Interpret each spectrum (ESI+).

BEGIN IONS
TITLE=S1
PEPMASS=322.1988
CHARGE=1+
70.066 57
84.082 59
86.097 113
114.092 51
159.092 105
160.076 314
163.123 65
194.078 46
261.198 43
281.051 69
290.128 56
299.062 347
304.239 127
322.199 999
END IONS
By mass alone: 163.123 C10H15N2+, 159.092 C10H11N2+, 114.092 C6H12NO+, 86.097 C5H12N+, 84.082 C5H10N+, 70.066 C4H8N+. Observed at 486 s.

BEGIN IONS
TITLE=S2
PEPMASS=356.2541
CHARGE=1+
69.070 27
72.081 27
84.081 22
86.097 163 C5H12N+
98.097 127 C6H12N+
100.112 27
154.159 726 C10H20N+
183.186 25
197.165 182 C11H21N2O+ (C7H13NO3 lost)
211.181 387 C12H23N2O+ (C6H11NO3 lost)
239.175 146 C13H23N2O2+ (C5H11NO2 lost)
243.170 999
324.160 44
356.249 39
END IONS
C18H34N3O4+; most likely C18H33N3O4 as [M+H]+. No structure assigned. Likely class: Carboxylic acids and derivatives. Estimated probability 0.80. Observed at 501 s.

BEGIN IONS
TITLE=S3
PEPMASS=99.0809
53.039 53 C4H5+ (C2H6O lost)
55.055 134 C4H7+ (C2H4O lost)
56.966 75
57.034 56 C3H5O+ (C3H6 lost)
57.936 61
71.050 34
77.999 39
79.055 256
81.071 999 C6H9+ (H2O lost)
87.005 75
88.005 87
90.948 16
97.010 31
99.081 256 C6H11O+ (precursor)
END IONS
C6H11O+; most likely C6H10O as [M+H]+. No structure assigned. Estimated probability 0.79. Observed at 504 s.
Chance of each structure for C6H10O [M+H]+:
Cyclohexanone, O=C1CCCCC1 10%
something else 90%

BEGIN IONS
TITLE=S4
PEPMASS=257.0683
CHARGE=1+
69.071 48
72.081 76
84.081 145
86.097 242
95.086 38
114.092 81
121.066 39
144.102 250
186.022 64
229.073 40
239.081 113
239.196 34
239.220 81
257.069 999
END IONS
Tentative formulas, best first: C10H14N2O4P+ (54% of fragment height). By mass alone: 121.066 C8H9O+, 114.092 C6H12NO+, 95.086 C7H11+, 86.097 C5H12N+, 84.081 C5H10N+, 72.081 C4H10N+. Observed at 503 s.

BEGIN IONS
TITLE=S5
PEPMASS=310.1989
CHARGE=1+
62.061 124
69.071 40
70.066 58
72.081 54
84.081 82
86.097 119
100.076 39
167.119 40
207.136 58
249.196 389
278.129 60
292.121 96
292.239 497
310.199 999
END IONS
Composition C15H29NNaO4+; not identified further. This ion alone may not settle the call. Observed at 488 s.

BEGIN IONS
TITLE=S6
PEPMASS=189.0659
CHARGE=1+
86.097 13
120.045 11
129.045 594 C8H5N2+ (C2H4O2 lost)
148.039 10
161.071 226 C9H9N2O+ (CO lost)
172.075 10
172.153 8
175.050 61 C9H7N2O2+ (CH2 lost)
189.066 999 C10H9N2O2+ (precursor)
END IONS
C10H9N2O2+; most likely C10H8N2O2 as [M+H]+. No structure assigned. Estimated probability 0.89. Observed at 488 s.

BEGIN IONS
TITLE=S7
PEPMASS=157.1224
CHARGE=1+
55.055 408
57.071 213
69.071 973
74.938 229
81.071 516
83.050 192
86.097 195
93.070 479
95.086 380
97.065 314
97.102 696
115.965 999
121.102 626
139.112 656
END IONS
Losses from the precursor: H2O to 139.112, 2 H2O to 121.102, C2H4O2 to 97.102. By mass alone: 139.112 C9H15O+, 97.102 C7H13+, 97.065 C6H9O+, 95.086 C7H11+, 86.097 C5H12N+, 83.050 C5H7O+, 81.071 C6H9+, 69.071 C5H9+, 57.071 C4H9+. Observed at 524 s.

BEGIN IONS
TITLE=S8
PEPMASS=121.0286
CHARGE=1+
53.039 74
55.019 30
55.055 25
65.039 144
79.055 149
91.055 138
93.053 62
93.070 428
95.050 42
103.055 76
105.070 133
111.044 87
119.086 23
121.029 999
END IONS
Composition C7H5O2+; not identified further. Observed at 503 s.

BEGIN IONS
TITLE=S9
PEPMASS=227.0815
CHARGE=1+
62.061 15
70.066 17
72.081 11
84.082 18
86.097 54
96.081 9
112.112 13
114.091 9
167.061 30
175.086 13
185.071 924 C11H9N2O+ (C2H2O lost)
210.221 10
213.066 867 C12H9N2O2+ (CH2 lost)
227.082 999 C13H11N2O2+ (precursor)
END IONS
Tentatively methyl 9H-pyrido[3,4-b]indole-3-carboxylate, COC(=O)c1cc2c(cn1)[nH]c1ccccc12 (C13H10N2O2, [M+H]+). Estimated probability 0.63. Observed at 493 s.
Chance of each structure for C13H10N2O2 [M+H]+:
methyl 9H-pyrido[3,4-b]indole-3-carboxylate, COC(=O)c1cc2c(cn1)[nH]c1ccccc12 63%
COC(=O)c1nccc2c1[nH]c1ccccc12 12%
something else 25%

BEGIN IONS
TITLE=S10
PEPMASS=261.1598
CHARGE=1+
69.071 33
84.081 252 C5H10N+ (C10H11NO2 lost)
86.097 91 C5H12N+ (C10H9NO2 lost)
103.054 60 C8H7+ (C7H14N2O2 lost)
131.049 50 C9H7O+ (C6H14N2O lost)
133.065 15
160.076 22
176.071 60 C10H10NO2+ (C5H11N lost)
188.071 871 C11H10NO2+ (C4H11N lost)
198.128 15
226.122 50
243.149 124 C15H19N2O+ (H2O lost)
244.133 999 C15H18NO2+ (NH3 lost)
261.160 606 C15H21N2O2+ (precursor)
END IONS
C15H21N2O2+; most likely C15H20N2O2 as [M+H]+. No structure assigned. Estimated probability 0.80. Observed at 488 s.

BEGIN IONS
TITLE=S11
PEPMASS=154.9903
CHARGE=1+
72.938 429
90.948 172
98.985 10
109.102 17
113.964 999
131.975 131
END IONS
Likely inorganic or metal-containing ion. Estimated probability 0.80. Observed at 488 s.

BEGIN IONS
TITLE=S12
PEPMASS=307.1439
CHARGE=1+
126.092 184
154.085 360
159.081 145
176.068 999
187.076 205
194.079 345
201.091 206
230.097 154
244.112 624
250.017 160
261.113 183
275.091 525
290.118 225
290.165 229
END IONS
Losses from the precursor: NH3 to 290.118. By mass alone: 126.092 C7H12NO+. Observed at 507 s.

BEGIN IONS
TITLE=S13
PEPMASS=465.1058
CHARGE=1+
81.034 78 C5H5O+
99.045 72 C5H7O2+
106.029 963 C6H4NO+
109.029 169 C6H5O2+
118.065 242 C8H8N+
124.040 999 C6H6NO2+
127.039 90 C6H7O3+
130.065 73 C9H8N+
166.050 164 C8H8NO3+
198.091 83 C13H12NO+
226.087 242 C14H12NO2+
232.060 87
250.071 119
348.048 81 C12H15NO9P+ (C8H7N lost)
END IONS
Tentatively O=C(OCC1OC(n2ccc3ccccc32)C(O)C(OP(=O)(O)O)C1O)c1cccnc1 or a related isomer (C20H21N2O9P, [M+H]+). Likely class: Indoles and derivatives. Estimated probability 0.52. Observed at 499 s.
Chance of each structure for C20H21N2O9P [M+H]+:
O=C(OCC1OC(n2ccc3ccccc32)C(O)C(OP(=O)(O)O)C1O)c1cccnc1 40%
something else 60%

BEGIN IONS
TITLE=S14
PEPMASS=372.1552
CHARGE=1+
70.066 12
72.081 11
83.061 11
84.081 17
85.029 18
86.097 36
97.029 15
114.092 21
130.066 23
210.103 999 C13H12N3+ (C6H10O5 lost)
227.102 14
252.113 133
264.084 10
372.155 599 C19H22N3O5+ (precursor)
END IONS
Best ion formula, uncertain: C19H22N3O5+. Estimated probability 0.68. Observed at 494 s.
Chance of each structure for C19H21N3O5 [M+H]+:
Nc1ccc2cc3ccc(NC4OC(CO)C(O)C(O)C4O)cc3nc2c1 35%
something else 65%

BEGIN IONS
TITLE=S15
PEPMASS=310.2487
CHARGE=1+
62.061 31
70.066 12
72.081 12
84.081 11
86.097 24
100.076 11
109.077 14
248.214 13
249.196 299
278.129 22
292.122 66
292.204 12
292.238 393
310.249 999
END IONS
Best ion formula, uncertain: C17H32N3O2+. Observed at 489 s.

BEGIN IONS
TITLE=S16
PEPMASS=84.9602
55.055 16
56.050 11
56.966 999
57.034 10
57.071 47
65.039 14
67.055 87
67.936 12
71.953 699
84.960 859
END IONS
Likely inorganic or metal-containing ion. This scan alone may not settle the call. Estimated probability 0.78. Observed at 504 s.

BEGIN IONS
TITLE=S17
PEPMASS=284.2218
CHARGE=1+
62.061 999 C2H8NO+
81.070 99 C6H9+
84.081 85 C5H10N+
86.097 103 C5H12N+ (C11H18O3 lost)
93.070 93 C7H9+ (C9H21NO3 lost)
95.086 149 C7H11+ (C9H19NO3 lost)
109.102 80 C8H13+ (C8H17NO3 lost)
121.101 115 C9H13+ (C7H17NO3 lost)
135.117 81 C10H15+ (C6H15NO3 lost)
181.076 121
187.149 109 C14H19+ (C2H11NO3 lost)
261.042 196
266.211 222
284.223 77 C16H30NO3+ (precursor)
END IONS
C16H30NO3+; most likely C16H29NO3 as [M+H]+. No structure assigned. Estimated probability 0.81. Observed at 485 s.

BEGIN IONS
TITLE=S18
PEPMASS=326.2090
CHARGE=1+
55.055 25
57.071 47 C4H9+
69.071 115 C5H9+
70.066 56 C4H8N+
71.086 72 C5H11+
83.086 131 C6H11+
85.102 63 C6H13+
86.097 26
97.102 392 C7H13+
98.985 999 H4O4P+
111.117 332 C8H15+
125.133 60 C9H17+
142.027 102 C2H9NO4P+ (C12H24O lost)
229.155 48
END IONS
Best ion formula, uncertain: C14H33NO5P+. Likely class: Organic phosphoric acids and derivatives. Estimated probability 0.66. Observed at 523 s.

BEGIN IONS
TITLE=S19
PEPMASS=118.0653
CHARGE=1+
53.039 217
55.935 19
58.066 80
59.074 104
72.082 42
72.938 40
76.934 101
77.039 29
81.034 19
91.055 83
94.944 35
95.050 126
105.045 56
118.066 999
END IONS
Composition C8H8N+; not identified further. Observed at 506 s.

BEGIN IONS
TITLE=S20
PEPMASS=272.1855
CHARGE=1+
81.070 339 C6H9+ (C8H17NO4 lost)
85.065 76 C5H9O+ (C9H17NO3 lost)
90.055 999 C3H8NO2+ (C11H18O2 lost)
95.086 86 C7H11+ (C7H15NO4 lost)
105.070 142 C8H9+ (C6H17NO4 lost)
107.086 104 C8H11+ (C6H15NO4 lost)
119.086 58 C9H11+ (C5H15NO4 lost)
121.101 109 C9H13+ (C5H13NO4 lost)
123.117 335 C9H15+ (C5H11NO4 lost)
137.133 78 C10H17+ (C4H9NO4 lost)
147.117 607 C11H15+ (C3H11NO4 lost)
165.128 365 C11H17O+ (C3H9NO3 lost)
254.175 151
272.186 62 C14H26NO4+ (precursor)
END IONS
C14H26NO4+; most likely C14H25NO4 as [M+H]+. No structure assigned. Likely class: Carboxylic acids and derivatives. Estimated probability 0.85. Observed at 516 s.

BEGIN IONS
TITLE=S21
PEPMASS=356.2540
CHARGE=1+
62.061 47 C2H8NO+
70.066 53 C4H8N+
72.082 88 C4H10N+
84.081 115 C5H10N+
86.097 180 C5H12N+
98.097 114 C6H12N+
154.159 999 C10H20N+
197.166 68 C11H21N2O+ (C7H13NO3 lost)
211.181 243 C12H23N2O+ (C6H11NO3 lost)
239.176 108 C13H23N2O2+ (C5H11NO2 lost)
243.171 471 C12H23N2O3+ (C6H11NO lost)
297.154 138
314.181 64
356.250 55
END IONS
C18H34N3O4+; most likely C18H33N3O4 as [M+H]+. No structure assigned. Likely class: Carboxylic acids and derivatives. Estimated probability 0.79. Observed at 524 s.

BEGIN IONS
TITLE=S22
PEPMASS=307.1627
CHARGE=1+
62.061 243 C2H8NO+
84.081 79 C5H10N+
86.097 56 C5H12N+
126.092 164 C7H12NO+ (C7H12NNaO3 lost)
154.085 335 C6H13NNaO2+ (C8H11NO2 lost)
176.068 999 C8H11NNaO2+ (C6H13NO2 lost)
194.079 180 C8H13NNaO3+ (C6H11NO lost)
230.097 70
234.128 37
244.112 261
279.113 37
290.118 124
290.160 37
307.163 490 C14H24N2NaO4+ (precursor)
END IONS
Best ion formula, uncertain: C14H24N2NaO4+. Estimated probability 0.51. Observed at 525 s.

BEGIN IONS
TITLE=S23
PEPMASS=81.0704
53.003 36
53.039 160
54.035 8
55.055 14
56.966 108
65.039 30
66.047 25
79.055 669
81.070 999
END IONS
Losses from the precursor: C2H4 to 53.039. By mass alone: 79.055 C6H7+. Observed at 504 s.

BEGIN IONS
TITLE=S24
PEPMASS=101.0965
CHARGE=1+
53.039 12
55.055 730 C4H7+ (C2H6O lost)
57.071 28
59.050 107 C3H7O+ (C3H6 lost)
83.050 20
83.086 999 C6H11+ (H2O lost)
89.002 11
101.097 178 C6H13O+ (precursor)
END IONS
C6H13O+; most likely C6H12O as [M+H]+. No structure assigned. Estimated probability 0.89. Observed at 507 s.
Chance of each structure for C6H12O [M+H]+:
Ethyl isopropyl ketone, CCC(=O)C(C)C 12%
Methyl isobutyl ketone, CC(=O)CC(C)C 3%
something else 85%

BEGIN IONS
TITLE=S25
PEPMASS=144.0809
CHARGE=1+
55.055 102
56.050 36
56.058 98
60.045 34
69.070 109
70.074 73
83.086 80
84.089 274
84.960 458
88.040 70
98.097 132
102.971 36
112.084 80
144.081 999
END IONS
Composition C10H10N+; not identified further. Possibly formed in the source. Observed at 511 s.

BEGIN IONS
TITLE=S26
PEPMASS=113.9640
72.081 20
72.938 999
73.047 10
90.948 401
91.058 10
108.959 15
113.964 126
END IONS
Reads as iron adduct ion (FeC2H4NO+). Estimated probability 0.97. Observed at 526 s.

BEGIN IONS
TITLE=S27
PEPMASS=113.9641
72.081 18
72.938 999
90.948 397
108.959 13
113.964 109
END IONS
Likely inorganic or metal-containing ion. Estimated probability 0.65. Observed at 499 s.

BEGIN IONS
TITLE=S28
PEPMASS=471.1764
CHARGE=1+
85.029 659 C4H5O2+
120.045 287 C7H6NO+
122.060 191 C7H8NO+
127.039 164 C6H7O3+
132.045 999 C8H6NO+
144.081 449 C10H10N+
160.076 931 C10H10NO+
172.075 522
178.086 300
200.071 443 C12H10NO2+
248.096 176 C16H12N2O+•
291.113 804 C18H15N2O2+ (C6H12O6 lost)
309.123 414 C15H19NO6+•
351.133 363 C17H21NO7+•
END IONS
Best ion formula, uncertain: C24H27N2O8+. Estimated probability 0.57. Observed at 497 s.

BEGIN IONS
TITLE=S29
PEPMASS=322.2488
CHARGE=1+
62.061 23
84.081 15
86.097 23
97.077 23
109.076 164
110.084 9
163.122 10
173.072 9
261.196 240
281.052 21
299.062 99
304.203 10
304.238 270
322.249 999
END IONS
Losses from the precursor: H2O to 304.238. By mass alone: 109.076 C6H9N2+, 97.077 C5H9N2+, 86.097 C5H12N+, 84.081 C5H10N+. Observed at 502 s.

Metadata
Organism or sample type: Caenorhabditis elegans
Instrument: Q Exactive HF
Study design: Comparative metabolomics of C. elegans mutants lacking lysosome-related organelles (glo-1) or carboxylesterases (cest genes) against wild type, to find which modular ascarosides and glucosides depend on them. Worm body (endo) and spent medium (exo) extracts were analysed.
Sample: material: spent medium (exo-metabolome); genotype: glo-1 null mutant; method: MS2 acquisition: top5
Project: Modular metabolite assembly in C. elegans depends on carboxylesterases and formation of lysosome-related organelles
Keywords: metabolomics, C. elegans, carboxylesterase, biosynthesis, Lysosome related organelles, Gut granules
